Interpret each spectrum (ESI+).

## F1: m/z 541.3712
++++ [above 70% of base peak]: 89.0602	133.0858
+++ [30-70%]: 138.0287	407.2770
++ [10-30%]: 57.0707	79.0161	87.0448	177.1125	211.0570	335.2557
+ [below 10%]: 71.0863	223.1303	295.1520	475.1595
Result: Tentative formulas, best first: C28H54NaO8+ 0.21. Small ions: 133.0858 C6H13O3+, 89.0602 C4H9O2+. Retention time: 22.3 min.

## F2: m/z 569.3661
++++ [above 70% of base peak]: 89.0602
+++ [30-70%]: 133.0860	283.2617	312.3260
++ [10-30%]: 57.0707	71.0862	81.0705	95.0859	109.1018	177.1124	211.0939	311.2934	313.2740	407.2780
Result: Small ions: 133.0860 C6H13O3+, 95.0859 C7H11+, 89.0602 C4H9O2+. Retention time: 22.4 min.

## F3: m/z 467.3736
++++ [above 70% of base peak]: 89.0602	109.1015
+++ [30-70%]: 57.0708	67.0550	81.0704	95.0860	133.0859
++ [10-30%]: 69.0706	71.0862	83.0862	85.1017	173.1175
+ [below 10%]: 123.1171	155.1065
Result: Tentative composition C28H51O5+. Retention time: 22.4 min.

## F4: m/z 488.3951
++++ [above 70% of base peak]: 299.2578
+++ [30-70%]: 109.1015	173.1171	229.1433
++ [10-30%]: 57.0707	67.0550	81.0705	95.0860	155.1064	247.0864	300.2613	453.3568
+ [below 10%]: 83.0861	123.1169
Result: Tentative composition C27H54NO6+. Retention time: 22.4 min.

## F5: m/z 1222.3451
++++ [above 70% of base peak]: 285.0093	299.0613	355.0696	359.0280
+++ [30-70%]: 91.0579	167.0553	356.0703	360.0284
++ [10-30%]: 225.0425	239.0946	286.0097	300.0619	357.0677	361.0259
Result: Likely siloxane background ion. Retention time: 22.4 min.

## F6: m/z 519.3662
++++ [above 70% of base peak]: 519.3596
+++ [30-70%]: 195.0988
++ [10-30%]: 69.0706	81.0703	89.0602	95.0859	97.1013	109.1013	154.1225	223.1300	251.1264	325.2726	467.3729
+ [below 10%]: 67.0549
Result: Small ions: 109.1013 C8H13+, 95.0859 C7H11+, 81.0703 C6H9+. Retention time: 22.4 min.

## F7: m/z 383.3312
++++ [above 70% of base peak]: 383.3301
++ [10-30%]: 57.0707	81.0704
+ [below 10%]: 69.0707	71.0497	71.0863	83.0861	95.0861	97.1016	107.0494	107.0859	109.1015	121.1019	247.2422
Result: [M+H]+ of C27H42O; a weak lead is 3,5-cholestadien-7-one, CC(C)CCCC(C)C1CCC2C3C(=O)C=C4C=CCCC4(C)C3CCC12C or something close to it. Class: Steroids and steroid derivatives. Retention time: 22.4 min.
Candidates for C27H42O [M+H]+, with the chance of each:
  3,5-cholestadien-7-one, CC(C)CCCC(C)C1CCC2C3C(=O)C=C4C=CCCC4(C)C3CCC12C 22%
  CC(C)CCCC(C)C1CCC2C3=CC=C4CC(=O)CCC4(C)C3CCC21C 20%
  CC(C)CCCC(C)C1CCC2C3=CC(=O)C4CC=CCC4(C)C3CCC21C 6%
  none of these 52%

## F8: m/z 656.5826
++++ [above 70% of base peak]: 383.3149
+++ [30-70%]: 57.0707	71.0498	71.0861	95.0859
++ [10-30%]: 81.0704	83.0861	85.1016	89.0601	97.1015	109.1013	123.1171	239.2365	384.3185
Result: The ion is C39H78NO6+. Class: Glycerolipids. Retention time: 22.4 min.

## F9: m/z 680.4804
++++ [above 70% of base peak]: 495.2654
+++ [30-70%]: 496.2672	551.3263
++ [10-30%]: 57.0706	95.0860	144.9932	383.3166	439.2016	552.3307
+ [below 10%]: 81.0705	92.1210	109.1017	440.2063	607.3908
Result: Tentative composition C42H67NO4P+. Retention time: 22.4 min.

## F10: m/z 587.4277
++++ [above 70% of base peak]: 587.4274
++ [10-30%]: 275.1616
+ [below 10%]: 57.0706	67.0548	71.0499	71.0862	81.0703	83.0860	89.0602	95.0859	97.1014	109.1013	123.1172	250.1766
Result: Small ions: 109.1013 C8H13+, 89.0602 C4H9O2+, 81.0703 C6H9+. Retention time: 22.4 min.

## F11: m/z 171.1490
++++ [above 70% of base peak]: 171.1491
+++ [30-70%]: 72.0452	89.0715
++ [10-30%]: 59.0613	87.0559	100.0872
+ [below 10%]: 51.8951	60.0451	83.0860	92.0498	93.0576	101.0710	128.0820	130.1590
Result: Likely formula C9H18N2O ([M+H]+, ion C9H19N2O+). Retention time: 22.5 min.

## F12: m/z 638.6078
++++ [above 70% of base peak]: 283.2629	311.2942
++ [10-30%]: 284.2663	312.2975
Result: Tentative composition C40H80NO4+. Retention time: 22.5 min.

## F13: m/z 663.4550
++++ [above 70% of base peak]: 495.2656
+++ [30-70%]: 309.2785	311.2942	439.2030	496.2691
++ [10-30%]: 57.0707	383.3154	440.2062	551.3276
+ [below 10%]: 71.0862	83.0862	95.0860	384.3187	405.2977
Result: Tentative composition C42H64O4P+. Retention time: 22.5 min.

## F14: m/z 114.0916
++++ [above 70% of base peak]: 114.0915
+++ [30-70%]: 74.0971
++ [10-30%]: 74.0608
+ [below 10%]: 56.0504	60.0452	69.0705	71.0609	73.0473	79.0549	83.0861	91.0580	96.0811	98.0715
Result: Tentative composition C6H12NO+. Retention time: 22.5 min.

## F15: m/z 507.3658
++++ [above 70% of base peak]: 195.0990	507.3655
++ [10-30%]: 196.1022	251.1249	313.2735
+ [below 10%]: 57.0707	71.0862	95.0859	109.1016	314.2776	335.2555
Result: Tentative composition C28H52NaO6+. Retention time: 22.5 min.

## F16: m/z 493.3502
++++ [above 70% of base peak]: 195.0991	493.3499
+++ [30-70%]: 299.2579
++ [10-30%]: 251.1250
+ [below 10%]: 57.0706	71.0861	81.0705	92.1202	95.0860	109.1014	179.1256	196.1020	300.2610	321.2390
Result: Tentative composition C27H50NaO6+. Retention time: 22.5 min.

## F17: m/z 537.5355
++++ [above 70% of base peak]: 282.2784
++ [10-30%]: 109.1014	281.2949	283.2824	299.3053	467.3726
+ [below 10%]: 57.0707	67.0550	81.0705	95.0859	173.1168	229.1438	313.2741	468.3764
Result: The ion is C34H69N2O2+. Retention time: 22.6 min.

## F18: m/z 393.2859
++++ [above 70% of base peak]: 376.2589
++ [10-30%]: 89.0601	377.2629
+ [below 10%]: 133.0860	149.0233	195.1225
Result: Tentative composition C21H37N4O3+. Retention time: 22.6 min.

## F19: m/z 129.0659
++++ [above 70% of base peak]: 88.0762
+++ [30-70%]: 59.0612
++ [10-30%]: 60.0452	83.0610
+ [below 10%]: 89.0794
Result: The ion is C5H9N2O2+. Much of the strong signal is not assigned to this ion. Retention time: 22.6 min.

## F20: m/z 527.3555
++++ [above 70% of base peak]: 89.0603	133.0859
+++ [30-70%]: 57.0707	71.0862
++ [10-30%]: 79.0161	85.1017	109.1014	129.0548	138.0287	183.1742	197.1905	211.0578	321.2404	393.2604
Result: Small ions: 133.0859 C6H13O3+, 109.1014 C8H13+, 89.0603 C4H9O2+. Retention time: 22.6 min.

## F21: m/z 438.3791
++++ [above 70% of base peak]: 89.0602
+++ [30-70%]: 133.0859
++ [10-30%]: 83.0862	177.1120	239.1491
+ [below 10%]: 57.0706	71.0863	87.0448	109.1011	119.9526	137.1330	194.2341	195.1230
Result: Likely formula C23H48O6 ([M+NH4]+, ion C23H52NO6+). Class: Organooxygen compounds. Retention time: 22.6 min.
Candidates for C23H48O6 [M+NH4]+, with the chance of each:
  2-[2-[2-[2-(2-tridecoxyethoxy)ethoxy]ethoxy]ethoxy]ethanol, CCCCCCCCCCCCCOCCOCCOCCOCCOCCO 13%
  CCCCCCCCCCCC(C)OCCOCCOCCOCCOCCO (in silico) 8%
  CCCCCCCC(CCCCC)OCCOCCOCCOCCOCCO 3%
  none of these 76%

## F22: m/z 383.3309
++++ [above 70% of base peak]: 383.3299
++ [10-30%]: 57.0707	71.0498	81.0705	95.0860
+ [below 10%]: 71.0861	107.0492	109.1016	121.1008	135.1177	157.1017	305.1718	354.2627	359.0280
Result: Likely formula C27H42O ([M+H]+, ion C27H43O+). Retention time: 22.6 min.
Candidates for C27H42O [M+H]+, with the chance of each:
  3,5-cholestadien-7-one, CC(C)CCCC(C)C1CCC2C3C(=O)C=C4C=CCCC4(C)C3CCC12C 17%
  CC(C)CCCC(C)C1CCC2C3C(C=O)=C4C=CCCC4(C)C3CCC12C 6%
  CC(C)CCCC(C)C1CCC2C3C=CC4=CCCC(=O)C4(C)C3CCC12C 4%
  none of these 73%

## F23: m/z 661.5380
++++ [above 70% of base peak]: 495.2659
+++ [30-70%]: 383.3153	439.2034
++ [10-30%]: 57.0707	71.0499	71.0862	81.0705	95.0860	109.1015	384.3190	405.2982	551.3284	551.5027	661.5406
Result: The ion is C39H74NaO6+. Class: Glycerolipids. Retention time: 22.6 min.

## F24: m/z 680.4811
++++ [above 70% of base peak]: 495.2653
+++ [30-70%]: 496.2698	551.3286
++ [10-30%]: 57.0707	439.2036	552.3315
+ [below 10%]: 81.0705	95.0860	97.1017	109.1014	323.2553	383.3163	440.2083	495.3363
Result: Tentative composition C42H67NO4P+. Retention time: 22.6 min.

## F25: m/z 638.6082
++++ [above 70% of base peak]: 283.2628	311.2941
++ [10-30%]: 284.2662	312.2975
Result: Tentative composition C40H80NO4+. Retention time: 22.6 min.

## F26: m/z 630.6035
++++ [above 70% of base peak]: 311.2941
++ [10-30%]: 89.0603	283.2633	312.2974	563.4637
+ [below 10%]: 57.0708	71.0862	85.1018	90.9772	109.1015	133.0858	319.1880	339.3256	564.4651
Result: Small ions: 133.0858 C6H13O3+, 109.1015 C8H13+, 89.0603 C4H9O2+. Retention time: 22.7 min.

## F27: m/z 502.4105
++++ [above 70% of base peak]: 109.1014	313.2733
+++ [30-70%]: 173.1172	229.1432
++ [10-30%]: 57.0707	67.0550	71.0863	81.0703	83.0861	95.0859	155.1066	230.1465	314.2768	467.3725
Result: The ion is C28H56NO6+. Class: Glycerolipids. Retention time: 22.7 min.

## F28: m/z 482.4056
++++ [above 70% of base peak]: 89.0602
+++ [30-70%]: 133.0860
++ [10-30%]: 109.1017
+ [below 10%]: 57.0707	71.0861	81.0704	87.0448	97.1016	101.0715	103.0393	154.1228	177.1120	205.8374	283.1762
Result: Likely formula C25H52O7 ([M+NH4]+, ion C25H56NO7+). Class: Organooxygen compounds. Retention time: 22.7 min.
Candidates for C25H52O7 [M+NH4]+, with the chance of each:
  CCCCCCCCCCCCCOCCOCCOCCOCCOCCOCCO 21%
  CCCCCCCCCCCC(C)OCCOCCOCCOCCOCCOCCO (in silico) 12%
  CC(C)CCCCCCCCCCOCCOCCOCCOCCOCCOCCO 3%
  none of these 64%

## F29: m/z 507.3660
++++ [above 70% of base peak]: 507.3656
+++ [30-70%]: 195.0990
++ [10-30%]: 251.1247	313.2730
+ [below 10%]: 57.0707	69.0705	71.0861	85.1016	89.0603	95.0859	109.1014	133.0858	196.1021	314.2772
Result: Tentative composition C28H52NaO6+. Retention time: 22.7 min.

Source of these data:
Species: Streptomyces nojiriensis
Instrument: Q Exactive HF
Study design: Test upload of LC-MS data from Streptomyces nojiriensis, strain JCM3382, with three runs that appear to be replicates.
Strain: JCM3382
Data set: Test upload 20210730 test Data set
Keywords: none
